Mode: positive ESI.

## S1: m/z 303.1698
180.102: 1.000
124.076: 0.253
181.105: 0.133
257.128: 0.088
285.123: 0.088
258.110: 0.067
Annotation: Tentative composition C17H23N2O3+. Eluted at 2.8 min.
Peak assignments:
- m/z 124.076 C7H10NO+
- m/z 180.102 C10H14NO2+
- m/z 257.128 C15H17N2O2+ (loss of C2H6O)
- m/z 258.110 C15H16NO3+ (loss of C2H7N)

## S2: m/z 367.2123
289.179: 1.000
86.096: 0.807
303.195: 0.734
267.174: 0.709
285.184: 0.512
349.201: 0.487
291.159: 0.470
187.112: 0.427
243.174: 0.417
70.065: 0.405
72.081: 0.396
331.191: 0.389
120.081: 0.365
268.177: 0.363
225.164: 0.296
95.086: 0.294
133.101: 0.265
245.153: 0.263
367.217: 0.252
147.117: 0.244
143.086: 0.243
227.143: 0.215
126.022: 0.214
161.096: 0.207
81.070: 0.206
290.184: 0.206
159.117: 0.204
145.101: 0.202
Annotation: Losses from the precursor: H2O to 349.201, 2 H2O to 331.191, CH2O2 + H2O to 303.195. Small ions: 159.117 C12H15+, 147.117 C11H15+, 145.101 C11H13+, 143.086 C11H11+, 133.101 C10H13+, 120.081 C8H10N+, 95.086 C7H11+, 86.096 C5H12N+, 81.070 C6H9+, 72.081 C4H10N+, 70.065 C4H8N+. Often a marker: 120.081 (phenylalanine immonium), 86.096 (leucine or isoleucine immonium), 70.065 (proline immonium); isomers are possible. Tentative formulas, best first: C21H27N4O2+ 0.47. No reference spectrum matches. Eluted at 2.8 min.

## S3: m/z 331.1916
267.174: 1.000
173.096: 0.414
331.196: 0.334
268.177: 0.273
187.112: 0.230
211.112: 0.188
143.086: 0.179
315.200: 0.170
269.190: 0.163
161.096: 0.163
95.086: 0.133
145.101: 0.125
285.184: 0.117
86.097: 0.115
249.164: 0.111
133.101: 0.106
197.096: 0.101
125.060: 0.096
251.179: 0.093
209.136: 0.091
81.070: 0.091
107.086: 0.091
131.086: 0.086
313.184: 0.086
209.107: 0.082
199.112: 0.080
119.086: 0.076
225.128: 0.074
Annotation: Losses from the precursor: CH2O2 + H2O to 267.174. Small ions: 145.101 C11H13+, 143.086 C11H11+, 133.101 C10H13+, 131.086 C10H11+, 119.086 C9H11+, 107.086 C8H11+, 95.086 C7H11+, 86.097 C5H12N+, 81.070 C6H9+. No formula scored well. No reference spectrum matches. Eluted at 2.8 min.

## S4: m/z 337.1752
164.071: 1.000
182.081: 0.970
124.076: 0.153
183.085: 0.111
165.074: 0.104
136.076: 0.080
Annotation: Tentative composition C17H25N2O5+. This ion alone may not settle the call. Eluted at 2.9 min.
Peak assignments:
- m/z 124.076 C7H10NO+
- m/z 136.076 C8H10NO+
- m/z 164.071 C9H10NO2+
- m/z 182.081 C9H12NO3+

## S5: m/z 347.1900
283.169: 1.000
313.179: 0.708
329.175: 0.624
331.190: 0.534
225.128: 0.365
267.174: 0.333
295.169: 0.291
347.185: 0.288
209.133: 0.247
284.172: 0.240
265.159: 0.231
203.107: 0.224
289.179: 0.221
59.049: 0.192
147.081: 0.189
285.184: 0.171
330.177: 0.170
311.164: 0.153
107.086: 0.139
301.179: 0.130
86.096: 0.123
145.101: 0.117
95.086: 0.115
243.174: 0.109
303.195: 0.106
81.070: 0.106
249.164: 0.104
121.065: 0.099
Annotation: Small ions: 145.101 C11H13+, 107.086 C8H11+, 95.086 C7H11+, 86.096 C5H12N+, 81.070 C6H9+, 59.049 C3H7O+. No formula scored well. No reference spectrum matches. Eluted at 2.9 min.

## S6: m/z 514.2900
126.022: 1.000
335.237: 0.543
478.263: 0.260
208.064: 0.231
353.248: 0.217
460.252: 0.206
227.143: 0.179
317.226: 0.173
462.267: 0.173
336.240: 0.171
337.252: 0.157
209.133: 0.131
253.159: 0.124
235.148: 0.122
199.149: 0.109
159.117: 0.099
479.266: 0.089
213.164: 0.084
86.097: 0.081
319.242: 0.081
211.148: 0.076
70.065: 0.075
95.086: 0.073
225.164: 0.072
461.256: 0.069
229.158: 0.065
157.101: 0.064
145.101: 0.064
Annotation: Small ions: 159.117 C12H15+, 157.101 C12H13+, 145.101 C11H13+, 95.086 C7H11+, 86.097 C5H12N+, 70.065 C4H8N+. No formula scored well. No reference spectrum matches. Eluted at 2.9 min.

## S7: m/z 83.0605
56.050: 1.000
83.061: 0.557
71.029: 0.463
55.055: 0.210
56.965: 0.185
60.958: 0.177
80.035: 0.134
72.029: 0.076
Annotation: Ion formula C4H7N2+; adduct and structure open. A better scan would help confirm this. Eluted at 2.9 min.

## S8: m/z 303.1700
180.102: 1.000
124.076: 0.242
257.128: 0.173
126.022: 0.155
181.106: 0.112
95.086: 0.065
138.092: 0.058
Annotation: Tentative composition C17H23N2O3+. A better scan would help confirm this. Eluted at 3.0 min.
Peak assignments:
- m/z 95.086 C7H11+
- m/z 124.076 C7H10NO+
- m/z 138.092 C8H12NO+
- m/z 180.102 C10H14NO2+
- m/z 257.128 C15H17N2O2+ (loss of C2H6O)

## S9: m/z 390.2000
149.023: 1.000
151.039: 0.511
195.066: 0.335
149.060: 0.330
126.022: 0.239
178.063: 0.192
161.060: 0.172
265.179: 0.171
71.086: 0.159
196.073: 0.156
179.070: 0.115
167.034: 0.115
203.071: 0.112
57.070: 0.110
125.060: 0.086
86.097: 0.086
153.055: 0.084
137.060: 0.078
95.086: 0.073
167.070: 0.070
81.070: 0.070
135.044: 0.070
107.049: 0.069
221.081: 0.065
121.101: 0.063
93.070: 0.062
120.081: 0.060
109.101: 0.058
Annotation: Small ions: 121.101 C9H13+, 120.081 C8H10N+, 109.101 C8H13+, 95.086 C7H11+, 93.070 C7H9+, 86.097 C5H12N+, 81.070 C6H9+, 71.086 C5H11+, 57.070 C4H9+. No formula scored well. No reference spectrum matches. Eluted at 3.0 min.

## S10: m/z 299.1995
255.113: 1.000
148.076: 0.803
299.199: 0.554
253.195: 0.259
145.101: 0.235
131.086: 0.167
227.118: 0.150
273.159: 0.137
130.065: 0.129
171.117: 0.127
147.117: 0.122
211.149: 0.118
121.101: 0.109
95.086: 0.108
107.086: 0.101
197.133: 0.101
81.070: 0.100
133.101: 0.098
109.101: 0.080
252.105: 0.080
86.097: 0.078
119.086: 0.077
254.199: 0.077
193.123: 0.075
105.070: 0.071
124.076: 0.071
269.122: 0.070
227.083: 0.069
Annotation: Tentative composition C20H27O2+. Much of the strong signal is not assigned to this ion. Eluted at 3.0 min.

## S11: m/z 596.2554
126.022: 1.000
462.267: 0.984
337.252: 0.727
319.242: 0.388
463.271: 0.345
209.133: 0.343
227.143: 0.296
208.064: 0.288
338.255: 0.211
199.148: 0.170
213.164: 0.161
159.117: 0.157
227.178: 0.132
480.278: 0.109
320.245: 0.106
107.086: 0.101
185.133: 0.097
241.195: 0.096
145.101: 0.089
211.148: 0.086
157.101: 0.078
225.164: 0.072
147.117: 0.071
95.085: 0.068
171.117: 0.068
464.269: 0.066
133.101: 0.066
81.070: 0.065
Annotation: [M+H]+ of C26H45NO10S2; a weak lead is 3-Sulfocholyltaurine, CC(CCC(=O)NCCS(=O)(=O)O)C1CCC2C3C(O)CC4CC(OS(=O)(=O)O)CCC4(C)C3CC(O)C12C or something close to it. Class: Steroids and steroid derivatives. Eluted at 3.0 min.
Peak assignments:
- m/z 81.070 C6H9+
- m/z 95.085 C7H11+
- m/z 107.086 C8H11+
- m/z 126.022 C2H8NO3S+
- m/z 133.101 C10H13+
- m/z 145.101 C11H13+
- m/z 147.117 C11H15+
- m/z 157.101 C12H13+
- m/z 159.117 C12H15+
- m/z 171.117 C13H15+
- m/z 185.133 C14H17+
- m/z 199.148 C15H19+
- m/z 208.064 C7H14NO4S+
- m/z 209.133 C16H17+
- m/z 211.148 C16H19+
- m/z 213.164 C16H21+
- m/z 225.164 C17H21+
- m/z 227.143 C16H19O+
- m/z 227.178 C17H23+
- m/z 241.195 C18H25+
- m/z 319.242 C24H31+
- m/z 337.252 C24H33O+
Chance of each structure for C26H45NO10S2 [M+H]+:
- 40% 3-Sulfocholyltaurine, CC(CCC(=O)NCCS(=O)(=O)O)C1CCC2C3C(O)CC4CC(OS(=O)(=O)O)CCC4(C)C3CC(O)C12C
- 13% CC(CCC(=O)NCCS(=O)(=O)O)C1CCC2C3C(OS(=O)(=O)O)CC4CC(O)CCC4(C)C3CC(O)C12C
- 6% CC(CCC(=O)NCCS(=O)(=O)O)C1CCC2C3C(OS(=O)(=O)O)C(O)C4CC(O)CCC4(C)C3CCC12C
- 41% none of these

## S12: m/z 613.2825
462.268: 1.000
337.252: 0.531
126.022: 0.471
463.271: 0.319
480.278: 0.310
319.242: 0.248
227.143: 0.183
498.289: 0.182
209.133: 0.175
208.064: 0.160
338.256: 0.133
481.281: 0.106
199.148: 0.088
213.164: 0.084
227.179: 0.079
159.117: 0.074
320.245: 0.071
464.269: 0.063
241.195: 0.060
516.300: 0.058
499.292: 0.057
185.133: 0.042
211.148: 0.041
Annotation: [M+NH4]+ of C26H45NO10S2; a weak lead is 3-Sulfocholyltaurine, CC(CCC(=O)NCCS(=O)(=O)O)C1CCC2C3C(O)CC4CC(OS(=O)(=O)O)CCC4(C)C3CC(O)C12C or something close to it. Eluted at 3.1 min.
Peak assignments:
- m/z 126.022 C2H8NO3S+
- m/z 159.117 C12H15+
- m/z 185.133 C14H17+
- m/z 199.148 C15H19+
- m/z 208.064 C7H14NO4S+
- m/z 211.148 C16H19+
- m/z 213.164 C16H21+
- m/z 227.143 C16H19O+
- m/z 227.179 C17H23+
- m/z 241.195 C18H25+
- m/z 464.269 C22H42NO7S+
- m/z 498.289 C23H48NO6S2+
- m/z 516.300 C26H46NO7S+ (loss of H3NO3S)
Chance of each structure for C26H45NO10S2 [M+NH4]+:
- 28% 3-Sulfocholyltaurine, CC(CCC(=O)NCCS(=O)(=O)O)C1CCC2C3C(O)CC4CC(OS(=O)(=O)O)CCC4(C)C3CC(O)C12C
- 14% CC(CCC(=O)NCCS(=O)(=O)O)C1CCC2C3C(OS(=O)(=O)O)CC4CC(O)CCC4(C)C3CC(O)C12C
- 3% CC(CCC(=O)NCCS(=O)(=O)O)C1CCC2C3C(O)CC4CC(O)CCC4(C)C3CC(OS(=O)(=O)O)C12C (in silico)
- 55% none of these

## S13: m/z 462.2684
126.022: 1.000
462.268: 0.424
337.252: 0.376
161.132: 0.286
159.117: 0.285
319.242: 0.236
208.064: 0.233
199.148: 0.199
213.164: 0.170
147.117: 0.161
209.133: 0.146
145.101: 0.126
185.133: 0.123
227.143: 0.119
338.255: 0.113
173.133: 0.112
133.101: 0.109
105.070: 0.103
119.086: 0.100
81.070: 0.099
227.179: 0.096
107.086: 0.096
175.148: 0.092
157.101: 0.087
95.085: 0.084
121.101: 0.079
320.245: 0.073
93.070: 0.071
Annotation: Tentative composition C26H40NO4S+. Eluted at 3.1 min.
Peak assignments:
- m/z 81.070 C6H9+
- m/z 93.070 C7H9+
- m/z 95.085 C7H11+
- m/z 105.070 C8H9+
- m/z 107.086 C8H11+
- m/z 119.086 C9H11+
- m/z 121.101 C9H13+
- m/z 126.022 C2H8NO3S+
- m/z 133.101 C10H13+
- m/z 145.101 C11H13+
- m/z 147.117 C11H15+
- m/z 157.101 C12H13+
- m/z 159.117 C12H15+
- m/z 161.132 C12H17+
- m/z 173.133 C13H17+
- m/z 175.148 C13H19+
- m/z 185.133 C14H17+
- m/z 199.148 C15H19+
- m/z 208.064 C7H14NO4S+
- m/z 209.133 C16H17+
- m/z 213.164 C16H21+
- m/z 227.143 C16H19O+
- m/z 227.179 C17H23+
- m/z 319.242 C24H31+
- m/z 337.252 C24H33O+
- m/z 462.268 precursor

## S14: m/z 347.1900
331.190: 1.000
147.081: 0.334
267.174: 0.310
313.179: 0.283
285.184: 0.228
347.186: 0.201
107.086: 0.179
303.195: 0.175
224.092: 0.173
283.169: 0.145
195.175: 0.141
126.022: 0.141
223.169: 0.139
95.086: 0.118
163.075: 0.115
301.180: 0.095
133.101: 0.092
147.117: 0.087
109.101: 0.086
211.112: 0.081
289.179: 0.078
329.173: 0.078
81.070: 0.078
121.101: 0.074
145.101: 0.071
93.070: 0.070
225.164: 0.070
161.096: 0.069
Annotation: Small ions: 147.117 C11H15+, 145.101 C11H13+, 133.101 C10H13+, 121.101 C9H13+, 109.101 C8H13+, 107.086 C8H11+, 95.086 C7H11+, 93.070 C7H9+, 81.070 C6H9+. No formula scored well. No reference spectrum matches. Eluted at 3.2 min.

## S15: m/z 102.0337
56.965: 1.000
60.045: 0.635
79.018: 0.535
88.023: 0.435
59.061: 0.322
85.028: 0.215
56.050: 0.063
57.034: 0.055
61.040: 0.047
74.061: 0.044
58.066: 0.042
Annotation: No formula scored well. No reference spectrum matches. Eluted at 3.2 min.

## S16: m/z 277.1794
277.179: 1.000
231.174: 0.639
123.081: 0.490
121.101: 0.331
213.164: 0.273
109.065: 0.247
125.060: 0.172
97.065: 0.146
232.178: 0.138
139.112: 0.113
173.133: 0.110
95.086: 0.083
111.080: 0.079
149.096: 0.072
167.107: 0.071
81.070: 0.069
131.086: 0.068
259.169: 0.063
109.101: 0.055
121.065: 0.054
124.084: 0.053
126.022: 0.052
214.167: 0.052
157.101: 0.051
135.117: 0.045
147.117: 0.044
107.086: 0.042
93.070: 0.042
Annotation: [M+H]+ of C17H24O3; best candidate, uncertain: 13-Keto-8(14)-Podocarpen-18-oic acid, CC1(C(=O)O)CCCC2(C)C3CCC(=O)C=C3CCC12. Eluted at 3.3 min.
Peak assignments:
- m/z 81.070 C6H9+
- m/z 93.070 C7H9+
- m/z 95.086 C7H11+
- m/z 97.065 C6H9O+
- m/z 107.086 C8H11+
- m/z 109.065 C7H9O+
- m/z 109.101 C8H13+
- m/z 111.080 C7H11O+
- m/z 121.065 C8H9O+
- m/z 121.101 C9H13+
- m/z 123.081 C8H11O+
- m/z 125.060 C7H9O2+
- m/z 131.086 C10H11+
- m/z 135.117 C10H15+
- m/z 139.112 C9H15O+
- m/z 147.117 C11H15+
- m/z 149.096 C10H13O+
- m/z 157.101 C12H13+
- m/z 167.107 C10H15O2+
- m/z 173.133 C13H17+
- m/z 213.164 C16H21+ (loss of CH2O2 + H2O)
- m/z 231.174 C16H23O+ (loss of CH2O2)
- m/z 259.169 C17H23O2+ (loss of H2O)
- m/z 277.179 precursor
Chance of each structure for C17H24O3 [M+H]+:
- 61% 13-Keto-8(14)-Podocarpen-18-oic acid, CC1(C(=O)O)CCCC2(C)C3CCC(=O)C=C3CCC12
- 4% CC1(C(=O)O)CCC2C(CCC3=CC(=O)CCC32C)C1
- 3% CC(C)=C1CC(C)(C(=O)O)C23CCCC12CC(=O)CC3
- 32% none of these

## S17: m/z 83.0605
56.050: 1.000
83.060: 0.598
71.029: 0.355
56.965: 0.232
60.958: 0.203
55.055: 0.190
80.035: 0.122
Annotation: Ion formula C4H7N2+; adduct and structure open. A better scan would help confirm this. Eluted at 3.3 min.

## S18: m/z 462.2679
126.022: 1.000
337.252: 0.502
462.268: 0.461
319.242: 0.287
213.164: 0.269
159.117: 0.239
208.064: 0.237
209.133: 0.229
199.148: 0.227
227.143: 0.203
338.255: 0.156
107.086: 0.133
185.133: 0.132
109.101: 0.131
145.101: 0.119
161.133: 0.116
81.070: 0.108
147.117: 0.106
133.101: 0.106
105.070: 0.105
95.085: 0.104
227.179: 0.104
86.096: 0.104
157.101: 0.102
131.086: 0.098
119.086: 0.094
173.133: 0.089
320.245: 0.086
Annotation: Tentative composition C26H40NO4S+. Eluted at 3.3 min.
Peak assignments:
- m/z 81.070 C6H9+
- m/z 86.096 C5H12N+
- m/z 95.085 C7H11+
- m/z 105.070 C8H9+
- m/z 107.086 C8H11+
- m/z 109.101 C8H13+
- m/z 119.086 C9H11+
- m/z 126.022 C2H8NO3S+
- m/z 131.086 C10H11+
- m/z 133.101 C10H13+
- m/z 145.101 C11H13+
- m/z 147.117 C11H15+
- m/z 157.101 C12H13+
- m/z 159.117 C12H15+
- m/z 161.133 C12H17+
- m/z 173.133 C13H17+
- m/z 185.133 C14H17+
- m/z 199.148 C15H19+
- m/z 208.064 C7H14NO4S+
- m/z 209.133 C16H17+
- m/z 213.164 C16H21+
- m/z 227.143 C16H19O+
- m/z 227.179 C17H23+
- m/z 319.242 C24H31+
- m/z 337.252 C24H33O+
- m/z 462.268 precursor

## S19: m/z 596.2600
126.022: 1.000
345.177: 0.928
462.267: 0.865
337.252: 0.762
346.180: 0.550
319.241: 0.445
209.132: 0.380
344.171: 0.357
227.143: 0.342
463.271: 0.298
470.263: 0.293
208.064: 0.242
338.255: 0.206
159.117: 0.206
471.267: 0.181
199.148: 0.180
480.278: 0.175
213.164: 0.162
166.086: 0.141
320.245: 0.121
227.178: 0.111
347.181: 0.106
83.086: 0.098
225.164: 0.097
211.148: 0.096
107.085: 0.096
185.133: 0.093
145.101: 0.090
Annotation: [M+H]+ of C26H45NO10S2; a weak lead is 3-Sulfocholyltaurine, CC(CCC(=O)NCCS(=O)(=O)O)C1CCC2C3C(O)CC4CC(OS(=O)(=O)O)CCC4(C)C3CC(O)C12C or something close to it. Eluted at 3.4 min.
Peak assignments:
- m/z 83.086 C6H11+
- m/z 107.085 C8H11+
- m/z 126.022 C2H8NO3S+
- m/z 145.101 C11H13+
- m/z 159.117 C12H15+
- m/z 166.086 C9H12NO2+
- m/z 185.133 C14H17+
- m/z 199.148 C15H19+
- m/z 208.064 C7H14NO4S+
- m/z 209.132 C16H17+
- m/z 211.148 C16H19+
- m/z 213.164 C16H21+
- m/z 225.164 C17H21+
- m/z 227.143 C16H19O+
- m/z 227.178 C17H23+
- m/z 319.241 C24H31+
- m/z 337.252 C24H33O+
- m/z 345.177 C13H29O10+
Chance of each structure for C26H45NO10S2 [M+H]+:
- 14% 3-Sulfocholyltaurine, CC(CCC(=O)NCCS(=O)(=O)O)C1CCC2C3C(O)CC4CC(OS(=O)(=O)O)CCC4(C)C3CC(O)C12C
- 6% CC(CCC(=O)NCCS(=O)(=O)O)C1CCC2C3C(OS(=O)(=O)O)CC4CC(O)CCC4(C)C3CC(O)C12C
- 3% CC(CCC(=O)NCCS(=O)(=O)O)C1CCC2C3C(OS(=O)(=O)O)C(O)C4CC(O)CCC4(C)C3CCC12C
- 77% none of these

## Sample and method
Species: Mus musculus
MS platform: Q Exactive
Study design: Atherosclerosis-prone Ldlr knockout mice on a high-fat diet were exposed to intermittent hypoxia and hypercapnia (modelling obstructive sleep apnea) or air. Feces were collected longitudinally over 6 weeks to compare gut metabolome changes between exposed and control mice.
Time: age 14.5 weeks
Genotype: Ldlr knockout
Health: obstructive sleep apnea model
Treatment: intermittent hypoxia and hypercapnia
Method: RPLC positive mode Q Exactive
Material: feces
Medium: high-fat diet
Study: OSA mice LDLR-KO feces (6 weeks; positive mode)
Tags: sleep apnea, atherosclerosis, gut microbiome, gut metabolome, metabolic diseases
